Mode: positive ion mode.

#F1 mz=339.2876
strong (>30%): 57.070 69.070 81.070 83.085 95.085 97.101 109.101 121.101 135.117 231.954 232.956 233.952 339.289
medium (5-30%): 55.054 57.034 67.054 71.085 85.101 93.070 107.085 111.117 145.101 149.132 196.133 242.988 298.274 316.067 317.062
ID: Ion formula probably C21H39O3+. Eluted at 552 s.
Fragment ions: 55.054 C4H7+; 57.034 C3H5O+; 57.070 C4H9+; 67.054 C5H7+; 69.070 C5H9+; 71.085 C5H11+; 81.070 C6H9+; 83.085 C6H11+; 85.101 C6H13+; 93.070 C7H9+; 95.085 C7H11+; 97.101 C7H13+; 107.085 C8H11+; 109.101 C8H13+; 111.117 C8H15+; 121.101 C9H13+; 135.117 C10H15+; 145.101 C11H13+; 149.132 C11H17+; 339.289 C21H39O3+ precursor

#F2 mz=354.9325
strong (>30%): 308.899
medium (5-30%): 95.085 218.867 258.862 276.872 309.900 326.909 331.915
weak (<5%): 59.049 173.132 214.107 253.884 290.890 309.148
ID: Likely inorganic or metal-containing ion. Eluted at 565 s.

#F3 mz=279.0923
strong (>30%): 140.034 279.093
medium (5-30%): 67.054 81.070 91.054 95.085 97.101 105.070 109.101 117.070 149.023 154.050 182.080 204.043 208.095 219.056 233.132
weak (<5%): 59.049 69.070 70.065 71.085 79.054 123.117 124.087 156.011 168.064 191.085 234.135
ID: By mass alone: 124.087 C6H10N3+, 79.054 C6H7+, 71.085 C5H11+, 70.065 C4H8N+, 69.070 C5H9+, 67.054 C5H7+, 59.049 C3H7O+. Eluted at 599 s.

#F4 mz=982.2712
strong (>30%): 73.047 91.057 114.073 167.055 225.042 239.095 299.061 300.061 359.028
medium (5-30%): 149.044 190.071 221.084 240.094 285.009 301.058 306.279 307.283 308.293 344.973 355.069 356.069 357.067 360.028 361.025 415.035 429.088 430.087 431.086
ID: Likely siloxane background ion. Eluted at 622 s.

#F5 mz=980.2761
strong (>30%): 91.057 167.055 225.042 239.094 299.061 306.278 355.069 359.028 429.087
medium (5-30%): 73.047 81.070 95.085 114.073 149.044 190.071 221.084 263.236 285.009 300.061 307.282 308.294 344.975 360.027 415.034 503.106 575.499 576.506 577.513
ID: Likely siloxane background ion. Eluted at 631 s.

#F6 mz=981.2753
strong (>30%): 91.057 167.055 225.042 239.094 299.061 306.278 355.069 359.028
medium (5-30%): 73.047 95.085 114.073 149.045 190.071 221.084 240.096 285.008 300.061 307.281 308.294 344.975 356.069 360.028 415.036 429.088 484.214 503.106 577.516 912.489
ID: Likely siloxane background ion. Eluted at 647 s.

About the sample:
Instrument: Q Exactive
Sample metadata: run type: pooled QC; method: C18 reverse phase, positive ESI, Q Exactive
Data set: Chemical and Genetic Fungal Diversity
Accession: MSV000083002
